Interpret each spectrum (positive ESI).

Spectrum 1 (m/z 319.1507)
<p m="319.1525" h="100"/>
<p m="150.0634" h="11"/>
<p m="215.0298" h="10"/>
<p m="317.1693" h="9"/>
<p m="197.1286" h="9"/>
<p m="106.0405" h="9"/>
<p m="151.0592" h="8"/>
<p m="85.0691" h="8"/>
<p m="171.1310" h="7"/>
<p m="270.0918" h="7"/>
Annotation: Ion formula probably C16H24NaO5+. A better scan would help confirm this. Observed at 4.4 min.

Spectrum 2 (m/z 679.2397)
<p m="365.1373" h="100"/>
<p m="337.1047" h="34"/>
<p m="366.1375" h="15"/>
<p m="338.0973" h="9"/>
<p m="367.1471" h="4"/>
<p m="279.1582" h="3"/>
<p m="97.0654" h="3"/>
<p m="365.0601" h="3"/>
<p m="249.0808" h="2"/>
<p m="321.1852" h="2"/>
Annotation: Ion formula probably C35H35N8O5S+. A better scan would help confirm this. Observed at 4.4 min.
Structure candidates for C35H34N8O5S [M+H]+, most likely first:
- [C-]#[N+]C(=Cc1cc2c(s1)-c1ccc(N(C)CCOC(=O)NCc3ccc(COc4nc(N)nc5nc[nH]c45)cc3)cc1C2(C)C)C(=O)OC 0.16
- COC(=O)C(C#N)=Cc1cc2c(s1)-c1ccc(N(C)CCOC(=O)NCc3ccc(COc4nc(N)nc5nc[nH]c45)cc3)cc1C2(C)C 0.09
- other 0.75

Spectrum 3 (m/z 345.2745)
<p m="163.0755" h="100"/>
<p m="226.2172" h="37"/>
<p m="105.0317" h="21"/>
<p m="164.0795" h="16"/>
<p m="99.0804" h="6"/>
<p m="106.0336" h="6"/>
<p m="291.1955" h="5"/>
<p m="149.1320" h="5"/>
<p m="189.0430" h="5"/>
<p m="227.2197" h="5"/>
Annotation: Tentatively CCCCCCCCCCCC(=O)NCCN(CCO)CC(=O)O or a related isomer (C18H36N2O4, [M+H]+). Likely class: Carboxylic acids and derivatives. A better scan would help confirm this. Observed at 4.4 min.
Structure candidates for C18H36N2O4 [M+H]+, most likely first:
- CCCCCCCCCCCC(=O)NCCN(CCO)CC(=O)O 0.63
- other 0.37
Peak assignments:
- m/z 226.2172 C14H28NO+
- m/z 163.0755 C10H11O2+
- m/z 149.1320 C11H17+
- m/z 99.0804 C6H11O+

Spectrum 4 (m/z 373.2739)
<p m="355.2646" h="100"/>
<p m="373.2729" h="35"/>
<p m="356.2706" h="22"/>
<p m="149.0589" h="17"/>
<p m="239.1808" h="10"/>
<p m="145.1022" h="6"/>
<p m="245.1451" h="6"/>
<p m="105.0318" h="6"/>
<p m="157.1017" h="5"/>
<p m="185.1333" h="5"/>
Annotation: C24H37O3+; most likely C24H36O3 as [M+H]+. No structure assigned. Likely class: Steroids and steroid derivatives. Observed at 4.5 min.
Peak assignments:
- m/z 373.2729 precursor
- m/z 355.2646 C24H35O2+ (H2O lost)
- m/z 185.1333 C14H17+
- m/z 157.1017 C12H13+
- m/z 149.0589 C9H9O2+

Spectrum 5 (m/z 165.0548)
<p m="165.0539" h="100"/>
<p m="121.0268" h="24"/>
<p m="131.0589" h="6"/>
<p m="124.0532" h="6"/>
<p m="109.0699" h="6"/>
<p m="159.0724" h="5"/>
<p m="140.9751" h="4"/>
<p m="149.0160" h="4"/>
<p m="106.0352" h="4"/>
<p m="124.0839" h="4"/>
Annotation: Composition C9H9O3+; not identified further. A better scan would help confirm this. Observed at 4.6 min.

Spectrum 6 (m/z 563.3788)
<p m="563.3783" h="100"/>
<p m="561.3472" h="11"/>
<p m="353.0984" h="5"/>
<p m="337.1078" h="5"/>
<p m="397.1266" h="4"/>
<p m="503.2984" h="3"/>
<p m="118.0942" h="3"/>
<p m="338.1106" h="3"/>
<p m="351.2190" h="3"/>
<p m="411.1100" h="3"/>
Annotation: Ion formula probably C27H56NaO10+. This ion alone may not settle the call. Observed at 4.6 min.

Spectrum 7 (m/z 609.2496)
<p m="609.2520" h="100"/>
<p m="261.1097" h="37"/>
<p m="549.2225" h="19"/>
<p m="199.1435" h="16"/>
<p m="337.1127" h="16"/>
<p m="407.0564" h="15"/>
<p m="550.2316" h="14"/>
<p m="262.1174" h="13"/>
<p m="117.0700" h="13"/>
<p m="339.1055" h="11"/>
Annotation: Ion formula probably C28H42NaO13+. A better scan would help confirm this. Observed at 4.6 min.

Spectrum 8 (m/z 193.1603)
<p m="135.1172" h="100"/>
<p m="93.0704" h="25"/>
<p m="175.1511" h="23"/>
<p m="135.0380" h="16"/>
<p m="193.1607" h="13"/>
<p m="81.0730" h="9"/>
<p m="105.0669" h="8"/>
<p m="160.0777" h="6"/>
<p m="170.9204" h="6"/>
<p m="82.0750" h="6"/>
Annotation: Low-mass fragments fit 135.1172 C10H15+, 93.0704 C7H9+. No confident formula. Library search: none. Observed at 4.6 min.

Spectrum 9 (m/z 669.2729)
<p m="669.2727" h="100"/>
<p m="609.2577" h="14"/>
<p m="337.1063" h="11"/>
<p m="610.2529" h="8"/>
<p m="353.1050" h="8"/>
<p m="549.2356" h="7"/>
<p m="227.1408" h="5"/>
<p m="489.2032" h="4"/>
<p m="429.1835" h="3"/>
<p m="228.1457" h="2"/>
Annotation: Ion formula probably C30H46NaO15+. A better scan would help confirm this. Observed at 4.6 min.

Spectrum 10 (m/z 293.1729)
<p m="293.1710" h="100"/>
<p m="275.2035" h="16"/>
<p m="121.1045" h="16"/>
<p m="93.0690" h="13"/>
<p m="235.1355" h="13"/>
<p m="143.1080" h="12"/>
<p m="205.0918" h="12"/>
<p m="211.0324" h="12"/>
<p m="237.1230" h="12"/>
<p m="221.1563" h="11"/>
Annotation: Ion formula probably C15H26NaO4+. A better scan would help confirm this. Observed at 4.7 min.

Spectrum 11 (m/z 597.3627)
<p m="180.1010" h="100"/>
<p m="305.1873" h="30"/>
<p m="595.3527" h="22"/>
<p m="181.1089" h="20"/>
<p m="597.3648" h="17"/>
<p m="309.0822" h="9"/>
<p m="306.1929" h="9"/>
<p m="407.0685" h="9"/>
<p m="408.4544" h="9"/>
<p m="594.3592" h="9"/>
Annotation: Tentatively Stercobilinogen, CCC1C(=O)NC(Cc2[nH]c(Cc3[nH]c(CC4NC(=O)C(C)C4CC)c(C)c3CCC(=O)O)c(CCC(=O)O)c2C)C1C (C33H48N4O6, [M+H]+). A better scan would help confirm this. Observed at 4.7 min.
Structure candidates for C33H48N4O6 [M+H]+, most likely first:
- Stercobilinogen, CCC1C(=O)NC(Cc2[nH]c(Cc3[nH]c(CC4NC(=O)C(C)C4CC)c(C)c3CCC(=O)O)c(CCC(=O)O)c2C)C1C 0.65
- other 0.35
Peak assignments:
- m/z 597.3648 precursor
- m/z 309.0822 C12H13N4O6+
- m/z 305.1873 C17H25N2O3+
- m/z 181.1089 C8H13N4O+
- m/z 180.1010 C10H14NO2+

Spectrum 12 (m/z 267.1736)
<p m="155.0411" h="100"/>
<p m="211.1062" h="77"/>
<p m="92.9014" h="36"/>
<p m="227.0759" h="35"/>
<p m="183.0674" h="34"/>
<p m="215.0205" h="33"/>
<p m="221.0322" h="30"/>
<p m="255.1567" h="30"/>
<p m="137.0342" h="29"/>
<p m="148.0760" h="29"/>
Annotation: Ion formula probably C12H28O4P+. A better scan would help confirm this. Much of the strong signal is not assigned to this ion. Observed at 4.7 min.

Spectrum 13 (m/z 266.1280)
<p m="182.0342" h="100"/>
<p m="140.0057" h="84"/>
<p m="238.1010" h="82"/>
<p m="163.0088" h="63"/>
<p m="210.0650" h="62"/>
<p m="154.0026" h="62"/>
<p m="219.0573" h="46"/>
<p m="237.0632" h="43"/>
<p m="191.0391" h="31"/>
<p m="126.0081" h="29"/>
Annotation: Mass differences fit C4H8 to 210.0650. No confident formula. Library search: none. Observed at 4.7 min.

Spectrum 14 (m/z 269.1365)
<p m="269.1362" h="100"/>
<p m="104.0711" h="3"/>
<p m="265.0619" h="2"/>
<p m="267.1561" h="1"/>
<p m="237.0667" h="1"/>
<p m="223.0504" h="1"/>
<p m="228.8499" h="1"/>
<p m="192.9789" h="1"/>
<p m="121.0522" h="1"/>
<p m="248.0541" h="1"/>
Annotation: Ion formula probably C12H22NaO5+. This ion alone may not settle the call. Observed at 4.7 min.

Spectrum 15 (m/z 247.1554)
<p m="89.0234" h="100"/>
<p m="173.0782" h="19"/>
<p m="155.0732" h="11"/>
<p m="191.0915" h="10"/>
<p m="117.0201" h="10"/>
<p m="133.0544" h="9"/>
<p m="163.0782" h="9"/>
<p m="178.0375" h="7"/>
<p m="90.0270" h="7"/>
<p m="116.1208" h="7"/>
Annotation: C12H23O5+; most likely C12H22O5 as [M+H]+. No structure assigned. A better scan would help confirm this. Observed at 4.7 min.
Structure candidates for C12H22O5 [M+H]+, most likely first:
- butyl 2-(2-butoxy-2-oxoethoxy)acetate, CCCCOC(=O)COCC(=O)OCCCC 0.14
- dibutyl (s)-malate, CCCCOC(=O)CC(O)C(=O)OCCCC 0.09
- other 0.77
Peak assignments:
- m/z 191.0915 C8H15O5+ (C4H8 lost)
- m/z 89.0234 C3H5O3+

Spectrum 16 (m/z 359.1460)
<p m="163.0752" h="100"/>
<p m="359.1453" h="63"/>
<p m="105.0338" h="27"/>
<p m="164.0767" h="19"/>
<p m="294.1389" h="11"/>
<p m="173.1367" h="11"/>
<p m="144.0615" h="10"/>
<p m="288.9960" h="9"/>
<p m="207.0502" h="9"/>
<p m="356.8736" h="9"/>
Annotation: Ion formula probably C18H24NaO6+. Observed at 4.7 min.
Peak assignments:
- m/z 359.1453 precursor
- m/z 163.0752 C10H11O2+
- m/z 105.0338 C7H5O+

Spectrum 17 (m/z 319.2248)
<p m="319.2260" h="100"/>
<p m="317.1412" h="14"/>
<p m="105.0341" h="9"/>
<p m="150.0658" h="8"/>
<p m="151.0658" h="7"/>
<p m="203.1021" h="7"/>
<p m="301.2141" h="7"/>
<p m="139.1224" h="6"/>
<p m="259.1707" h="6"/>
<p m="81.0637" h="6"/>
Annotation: Ion formula probably C20H31O3+. A better scan would help confirm this. Observed at 4.8 min.

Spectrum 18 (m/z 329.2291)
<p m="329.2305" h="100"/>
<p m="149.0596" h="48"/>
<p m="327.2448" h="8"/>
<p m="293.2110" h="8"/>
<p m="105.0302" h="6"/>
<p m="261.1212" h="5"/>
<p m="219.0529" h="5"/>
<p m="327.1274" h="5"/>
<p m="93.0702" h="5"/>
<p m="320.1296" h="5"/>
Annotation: Low-mass fragments fit 93.0702 C7H9+. No confident formula. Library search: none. Observed at 4.8 min.

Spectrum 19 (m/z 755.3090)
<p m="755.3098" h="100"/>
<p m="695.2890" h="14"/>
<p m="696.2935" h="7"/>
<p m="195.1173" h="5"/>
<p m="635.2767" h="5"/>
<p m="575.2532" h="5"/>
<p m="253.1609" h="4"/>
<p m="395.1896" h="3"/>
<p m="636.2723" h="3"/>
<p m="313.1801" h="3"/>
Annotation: Ion formula probably C34H52NaO17+. Likely class: Prenol lipids. Observed at 4.8 min.
Peak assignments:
- m/z 755.3098 precursor
- m/z 636.2723 C30H45NaO13+•
- m/z 313.1801 C20H25O3+
- m/z 195.1173 C15H15+

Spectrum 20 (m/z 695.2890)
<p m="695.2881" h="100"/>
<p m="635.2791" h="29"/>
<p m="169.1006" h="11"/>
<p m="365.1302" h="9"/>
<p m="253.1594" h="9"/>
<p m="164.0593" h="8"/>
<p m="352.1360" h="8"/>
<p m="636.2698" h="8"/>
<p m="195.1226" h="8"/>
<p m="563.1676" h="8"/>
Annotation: Composition C32H48NaO15+; not identified further. A better scan would help confirm this. Observed at 4.8 min.

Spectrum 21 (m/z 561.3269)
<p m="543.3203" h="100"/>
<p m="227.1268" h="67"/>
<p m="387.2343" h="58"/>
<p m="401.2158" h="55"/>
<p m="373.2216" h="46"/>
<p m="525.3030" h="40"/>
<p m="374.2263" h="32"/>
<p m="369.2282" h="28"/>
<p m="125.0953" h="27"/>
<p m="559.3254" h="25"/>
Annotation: Composition C28H49O11+; not identified further. A better scan would help confirm this. Observed at 4.8 min.

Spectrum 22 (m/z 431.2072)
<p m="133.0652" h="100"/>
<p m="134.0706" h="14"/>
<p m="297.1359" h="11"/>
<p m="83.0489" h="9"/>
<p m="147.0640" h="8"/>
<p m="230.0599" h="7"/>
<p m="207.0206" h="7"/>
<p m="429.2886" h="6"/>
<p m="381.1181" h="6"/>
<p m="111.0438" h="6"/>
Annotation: Ion formula probably C24H31O7+. A better scan would help confirm this. Observed at 4.8 min.
Peak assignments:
- m/z 133.0652 C9H9O+
- m/z 111.0438 C6H7O2+
- m/z 83.0489 C5H7O+

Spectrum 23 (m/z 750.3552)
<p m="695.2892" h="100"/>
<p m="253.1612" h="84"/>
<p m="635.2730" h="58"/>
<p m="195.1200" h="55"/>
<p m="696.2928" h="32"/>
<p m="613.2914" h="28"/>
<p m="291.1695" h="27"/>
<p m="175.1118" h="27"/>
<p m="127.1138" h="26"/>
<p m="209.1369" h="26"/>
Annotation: Ion formula probably C34H56NO17+. This ion alone may not settle the call. Observed at 4.8 min.

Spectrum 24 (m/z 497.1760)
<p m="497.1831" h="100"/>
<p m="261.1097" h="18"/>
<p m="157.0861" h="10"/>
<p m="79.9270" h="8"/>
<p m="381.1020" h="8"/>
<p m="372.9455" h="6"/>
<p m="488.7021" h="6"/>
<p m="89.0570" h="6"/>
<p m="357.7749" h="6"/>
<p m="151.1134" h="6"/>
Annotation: Low-mass fragments fit 157.0861 C8H13O3+. No confident formula. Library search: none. Observed at 4.8 min.

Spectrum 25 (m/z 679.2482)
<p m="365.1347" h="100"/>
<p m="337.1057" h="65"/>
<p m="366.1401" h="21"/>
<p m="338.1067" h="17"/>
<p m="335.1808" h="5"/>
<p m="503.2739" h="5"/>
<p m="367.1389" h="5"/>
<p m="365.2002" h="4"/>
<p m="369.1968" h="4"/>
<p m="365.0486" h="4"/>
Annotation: Ion formula probably C35H35N8O5S+. A better scan would help confirm this. Observed at 4.8 min.
Structure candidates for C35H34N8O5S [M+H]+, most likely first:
- [C-]#[N+]C(=Cc1cc2c(s1)-c1ccc(N(C)CCOC(=O)NCc3ccc(COc4nc(N)nc5nc[nH]c45)cc3)cc1C2(C)C)C(=O)OC 0.16
- COC(=O)C(C#N)=Cc1cc2c(s1)-c1ccc(N(C)CCOC(=O)NCc3ccc(COc4nc(N)nc5nc[nH]c45)cc3)cc1C2(C)C 0.08
- other 0.76

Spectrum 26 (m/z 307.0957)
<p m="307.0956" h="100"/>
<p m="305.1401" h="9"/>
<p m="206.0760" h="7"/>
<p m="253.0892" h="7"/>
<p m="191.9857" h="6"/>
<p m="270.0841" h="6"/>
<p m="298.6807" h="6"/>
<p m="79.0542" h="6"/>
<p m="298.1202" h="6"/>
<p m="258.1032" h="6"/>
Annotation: Ion formula probably C17H16NaO4+. A better scan would help confirm this. Observed at 4.9 min.

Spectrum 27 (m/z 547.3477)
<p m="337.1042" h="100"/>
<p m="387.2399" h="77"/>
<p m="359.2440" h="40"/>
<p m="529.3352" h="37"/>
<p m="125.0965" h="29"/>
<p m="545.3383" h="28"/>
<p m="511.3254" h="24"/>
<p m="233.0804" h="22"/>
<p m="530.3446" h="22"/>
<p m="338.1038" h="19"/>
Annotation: Ion formula probably C28H51O10+. A better scan would help confirm this. Observed at 4.9 min.

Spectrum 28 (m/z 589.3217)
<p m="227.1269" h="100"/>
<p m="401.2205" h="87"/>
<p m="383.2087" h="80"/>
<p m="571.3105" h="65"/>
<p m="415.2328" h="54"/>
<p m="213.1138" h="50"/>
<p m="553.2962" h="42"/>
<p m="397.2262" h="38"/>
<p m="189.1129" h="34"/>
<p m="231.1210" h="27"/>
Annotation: Composition C29H49O12+; not identified further. A better scan would help confirm this. Observed at 4.9 min.

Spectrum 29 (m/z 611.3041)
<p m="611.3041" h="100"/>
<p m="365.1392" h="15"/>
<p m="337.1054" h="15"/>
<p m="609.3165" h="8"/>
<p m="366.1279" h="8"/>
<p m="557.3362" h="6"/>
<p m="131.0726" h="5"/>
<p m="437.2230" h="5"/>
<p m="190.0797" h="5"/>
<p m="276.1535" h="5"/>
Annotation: Composition C29H48NaO12+; not identified further. A better scan would help confirm this. Observed at 4.9 min.

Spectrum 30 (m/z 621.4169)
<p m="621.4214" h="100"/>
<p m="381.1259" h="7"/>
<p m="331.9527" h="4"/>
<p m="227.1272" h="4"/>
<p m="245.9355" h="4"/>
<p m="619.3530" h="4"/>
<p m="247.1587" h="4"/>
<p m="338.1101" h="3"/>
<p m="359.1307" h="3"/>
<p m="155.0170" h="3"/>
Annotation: Ion formula probably C30H62NaO11+. This ion alone may not settle the call. Observed at 4.9 min.

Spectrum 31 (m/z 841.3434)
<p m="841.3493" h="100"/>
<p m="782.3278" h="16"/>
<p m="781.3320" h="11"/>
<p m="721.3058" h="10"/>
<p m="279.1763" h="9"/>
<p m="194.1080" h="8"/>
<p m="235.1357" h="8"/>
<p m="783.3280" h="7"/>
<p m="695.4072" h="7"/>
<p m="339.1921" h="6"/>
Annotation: Ion formula probably C38H58NaO19+. A better scan would help confirm this. Observed at 4.9 min.

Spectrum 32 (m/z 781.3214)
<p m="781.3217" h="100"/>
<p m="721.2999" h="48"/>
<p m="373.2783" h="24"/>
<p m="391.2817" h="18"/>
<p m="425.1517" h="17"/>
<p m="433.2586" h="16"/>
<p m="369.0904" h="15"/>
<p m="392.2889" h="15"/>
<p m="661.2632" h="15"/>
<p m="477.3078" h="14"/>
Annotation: Ion formula probably C36H54NaO17+. A better scan would help confirm this. Observed at 4.9 min.
Peak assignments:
- m/z 781.3217 precursor
- m/z 721.2999 C34H50NaO15+ (C2H4O2 lost)
- m/z 477.3078 C24H45O9+
- m/z 433.2586 C25H37O6+

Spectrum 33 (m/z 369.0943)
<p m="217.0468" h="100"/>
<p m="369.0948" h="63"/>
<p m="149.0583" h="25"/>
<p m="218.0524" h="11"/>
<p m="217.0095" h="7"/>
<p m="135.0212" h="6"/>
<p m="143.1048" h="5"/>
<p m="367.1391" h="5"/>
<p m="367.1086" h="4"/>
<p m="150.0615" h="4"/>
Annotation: Ion formula probably C18H18NaO7+. Observed at 5.0 min.
Peak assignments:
- m/z 369.0948 precursor
- m/z 217.0468 C10H10NaO4+
- m/z 217.0095 C9H6NaO5+

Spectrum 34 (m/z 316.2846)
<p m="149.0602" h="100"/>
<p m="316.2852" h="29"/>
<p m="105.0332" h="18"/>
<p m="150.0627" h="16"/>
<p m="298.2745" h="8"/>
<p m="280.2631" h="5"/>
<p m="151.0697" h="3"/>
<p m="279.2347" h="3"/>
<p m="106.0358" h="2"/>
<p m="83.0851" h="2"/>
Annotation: Ion formula probably C18H38NO3+. Observed at 5.0 min.

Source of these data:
Organism or sample type: Homo sapiens
Mass spectrometer: maXis
Preparation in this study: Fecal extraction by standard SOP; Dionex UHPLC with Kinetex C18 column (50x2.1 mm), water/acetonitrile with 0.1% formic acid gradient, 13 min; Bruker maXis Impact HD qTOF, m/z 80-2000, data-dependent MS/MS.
Material: feces
Dataset: Danone fermentation study
Accession: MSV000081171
